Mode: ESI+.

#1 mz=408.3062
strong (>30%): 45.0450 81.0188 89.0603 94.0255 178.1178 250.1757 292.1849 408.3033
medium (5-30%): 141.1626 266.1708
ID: Fragments with one fitting formula: 141.1626 C10H21+, 89.0603 C4H9O2+.

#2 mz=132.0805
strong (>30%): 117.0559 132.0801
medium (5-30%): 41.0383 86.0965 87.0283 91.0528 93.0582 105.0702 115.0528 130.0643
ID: Ion formula C9H10N+; adduct and structure open. Possibly formed in the source.

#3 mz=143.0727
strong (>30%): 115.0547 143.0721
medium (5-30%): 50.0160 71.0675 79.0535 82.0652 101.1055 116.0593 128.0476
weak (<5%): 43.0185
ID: Fragments with one fitting formula: 115.0547 C9H7+, 43.0185 C2H3O+.

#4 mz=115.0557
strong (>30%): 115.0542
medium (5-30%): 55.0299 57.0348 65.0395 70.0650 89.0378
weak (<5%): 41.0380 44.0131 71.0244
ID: Fragments with one fitting formula: 41.0380 C3H5+.

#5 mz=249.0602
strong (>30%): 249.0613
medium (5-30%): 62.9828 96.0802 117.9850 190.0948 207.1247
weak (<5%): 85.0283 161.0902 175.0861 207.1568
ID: Fragments with one fitting formula: 85.0283 C4H5O2+.

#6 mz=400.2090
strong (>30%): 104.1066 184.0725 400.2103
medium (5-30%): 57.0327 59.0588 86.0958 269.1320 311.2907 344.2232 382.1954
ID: Tentative formulas, best first: C23H30NO5+, score 0.58. Top candidate: [M+H]+ of C23H29NO5. Assuming C23H30NO5+: fragments: 344.2232 C21H30NO3+, 269.1320 C21H17+, 104.1066 C5H14NO+, 86.0958 C5H12N+, 57.0327 C3H5O+.

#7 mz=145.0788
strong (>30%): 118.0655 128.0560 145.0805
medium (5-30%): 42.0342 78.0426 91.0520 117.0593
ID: Fragments with one fitting formula: 42.0342 C2H4N+.

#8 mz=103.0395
strong (>30%): 43.0183 [C2H3O+ loss of C2H4O2] 85.0273 [C4H5O2+ loss of H2O]
medium (5-30%): 46.0288 57.0329 [C3H5O+ loss of CH2O2] 59.0745 60.0764 77.0404 94.0745
ID: [M+H]+ of C4H6O3; best candidate, uncertain: Acetoacetic acid, CC(=O)CC(=O)O.
Ranked candidates for C4H6O3 [M+H]+: Acetoacetic acid, CC(=O)CC(=O)O 0.59; something else 0.41

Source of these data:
Sample origin: Homo sapiens
Instrument: 6545 Q-TOF LC/MS
Dataset: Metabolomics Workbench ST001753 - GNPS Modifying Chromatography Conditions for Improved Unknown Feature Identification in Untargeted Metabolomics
Keywords: GNPS
